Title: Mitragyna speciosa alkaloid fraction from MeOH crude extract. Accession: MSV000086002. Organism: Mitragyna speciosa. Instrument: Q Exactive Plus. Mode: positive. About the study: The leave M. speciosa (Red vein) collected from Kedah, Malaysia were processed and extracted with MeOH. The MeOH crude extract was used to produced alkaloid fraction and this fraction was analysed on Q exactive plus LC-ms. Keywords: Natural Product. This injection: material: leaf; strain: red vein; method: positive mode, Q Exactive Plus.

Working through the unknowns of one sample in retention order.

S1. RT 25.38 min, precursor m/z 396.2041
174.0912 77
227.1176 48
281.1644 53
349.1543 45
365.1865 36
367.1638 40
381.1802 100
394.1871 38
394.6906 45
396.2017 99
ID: Reads as calcium adduct ion (CaC17H35NO5Na+).

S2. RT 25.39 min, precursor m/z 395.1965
174.0913 16 C11H12NO+
227.1177 10 C14H15N2O+
281.1646 10 C18H21N2O+
349.1546 15 C21H21N2O3+ (C2H6O lost)
365.1862 12 C22H25N2O3+ (CH2O lost)
367.1643 11 C21H23N2O4+ (C2H4 lost)
376.2593 23
377.2619 16
381.1804 33 C22H25N2O4+ (CH2 lost)
395.1974 100 C23H27N2O4+ (precursor)
ID: Likely formula C23H26N2O4 ([M+H]+, ion C23H27N2O4+).

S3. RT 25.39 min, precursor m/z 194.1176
58.0656 16 C3H8N+
71.9522 13
89.0599 29
107.0493 3 C7H7O+ (C4H9NO lost)
112.9784 4
130.9889 7
133.0860 7
135.0440 54 C8H7O2+ (C3H9N lost)
136.0475 5
194.1174 100 C11H16NO2+ (precursor)
ID: Ion formula probably C11H16NO2+. This spectrum alone may not be enough to confirm it.
Structure candidates, most likely first: (4-carboxyphenyl)methyl-trimethylazanium, C[N+](C)(C)Cc1ccc(C(=O)O)cc1 as [M]+ 18%; (3-carboxyphenyl)methyl-trimethylazanium, C[N+](C)(C)Cc1cccc(C(=O)O)c1 as [M]+ 13%; 1,3-Benzodioxolylbutanamine, CCC(N)Cc1ccc2c(c1)OCO2 as [M+H]+ 4%; something else 65%

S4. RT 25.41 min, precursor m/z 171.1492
55.0547 4 C4H7+
72.0447 46 C3H6NO+ (C6H13N lost)
83.0858 13 C6H11+ (C3H8N2O lost)
88.0759 3
88.9528 3
89.0712 70 C3H9N2O+ (C6H10 lost)
90.0743 2
111.0553 2
153.0656 2
171.1491 100 C9H19N2O+ (precursor)
ID: Likely formula C9H18N2O ([M+H]+, ion C9H19N2O+).
Structure candidates for C9H18N2O [M+H]+, most likely first: 3-Cyclohexyl-1,1-dimethylurea, CN(C)C(=O)NC1CCCCC1 14%; something else 86%

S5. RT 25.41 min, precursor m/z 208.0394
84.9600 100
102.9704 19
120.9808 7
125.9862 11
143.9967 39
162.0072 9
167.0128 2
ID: Reads as calcium adduct ion (CaC7H10N3O2+).

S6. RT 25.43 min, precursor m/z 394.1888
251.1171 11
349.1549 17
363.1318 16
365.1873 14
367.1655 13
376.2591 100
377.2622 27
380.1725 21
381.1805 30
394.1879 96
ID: Formula: undetermined. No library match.

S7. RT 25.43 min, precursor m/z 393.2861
57.0703 7 C4H9+
75.0443 6 C3H7O2+
149.0230 14 C8H5O3+
302.1855 7
309.1410 9
336.1648 6
363.1310 8
376.2591 100 C21H34N3O3+ (NH3 lost)
377.2617 28
380.1721 9
ID: Ion formula probably C21H37N4O3+.

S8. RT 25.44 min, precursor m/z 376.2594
57.0703 15 C4H9+
209.1292 9 C11H17N2O2+
275.1746 7 C16H23N2O2+
292.2007 6 C16H26N3O2+ (C5H8O lost)
293.1855 7 C16H25N2O3+ (C5H9N lost)
302.1864 13 C17H24N3O2+ (C4H10O lost)
347.1018 6
361.1179 6
362.1249 19
376.2591 100 C21H34N3O3+ (precursor)
ID: The ion is C21H34N3O3+. Likely class: Benzene and substituted derivatives. This scan alone may not settle the call.

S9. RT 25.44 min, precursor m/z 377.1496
57.0704 14 C4H9+
209.1285 7
293.1859 6
302.1870 9
347.1027 8 C20H15N2O4+ (C2H6 lost)
348.1089 5 C20H16N2O4+•
361.1178 6 C21H17N2O4+ (CH4 lost)
362.1262 19 C21H18N2O4+•
363.1307 8
377.1492 100 C22H21N2O4+ (precursor)
ID: Ion formula probably C22H21N2O4+. This scan alone may not settle the call.

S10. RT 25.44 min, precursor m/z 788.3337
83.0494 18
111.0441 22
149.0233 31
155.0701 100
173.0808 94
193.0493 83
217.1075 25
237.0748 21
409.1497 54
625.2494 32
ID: By mass alone: 83.0494 C5H7O+. Formula: undetermined. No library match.

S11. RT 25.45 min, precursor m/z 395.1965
174.0912 14 C11H12NO+
227.1175 11 C14H15N2O+
281.1646 10 C18H21N2O+
349.1544 11 C21H21N2O3+ (C2H6O lost)
365.1866 7 C22H25N2O3+ (CH2O lost)
376.2594 15
377.2619 10
380.1717 11 C22H24N2O4+•
381.1807 22 C22H25N2O4+ (CH2 lost)
395.1969 100 C23H27N2O4+ (precursor)
ID: Likely formula C23H26N2O4 ([M+H]+, ion C23H27N2O4+).

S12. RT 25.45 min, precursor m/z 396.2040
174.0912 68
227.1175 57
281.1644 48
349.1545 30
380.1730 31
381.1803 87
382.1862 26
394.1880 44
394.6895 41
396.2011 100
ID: Reads as calcium adduct ion (CaC17H35NO5Na+).

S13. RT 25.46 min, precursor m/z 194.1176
58.0656 18 C3H8N+
71.9522 13
89.0599 31
107.0490 3 C7H7O+ (C4H9NO lost)
112.9786 4
130.9890 8
133.0858 8
135.0440 54 C8H7O2+ (C3H9N lost)
136.0474 5
194.1174 100 C11H16NO2+ (precursor)
ID: Ion formula probably C11H16NO2+. This spectrum alone may not be enough to confirm it.
Structure candidates, most likely first: (4-carboxyphenyl)methyl-trimethylazanium, C[N+](C)(C)Cc1ccc(C(=O)O)cc1 as [M]+ 18%; (3-carboxyphenyl)methyl-trimethylazanium, C[N+](C)(C)Cc1cccc(C(=O)O)c1 as [M]+ 13%; 1,3-Benzodioxolylbutanamine, CCC(N)Cc1ccc2c(c1)OCO2 as [M+H]+ 4%; something else 65%

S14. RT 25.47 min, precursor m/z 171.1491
55.0546 3 C4H7+
72.0447 49 C3H6NO+ (C6H13N lost)
73.0481 2
83.0858 12 C6H11+ (C3H8N2O lost)
88.0759 2
88.9530 2
89.0712 70 C3H9N2O+ (C6H10 lost)
90.0743 2
153.0659 2
171.1491 100 C9H19N2O+ (precursor)
ID: Likely formula C9H18N2O ([M+H]+, ion C9H19N2O+).
Structure candidates for C9H18N2O [M+H]+, most likely first: 3-Cyclohexyl-1,1-dimethylurea, CN(C)C(=O)NC1CCCCC1 14%; something else 86%

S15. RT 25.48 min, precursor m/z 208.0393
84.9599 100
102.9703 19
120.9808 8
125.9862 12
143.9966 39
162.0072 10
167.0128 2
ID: Reads as calcium adduct ion (CaC7H10N3O2+).
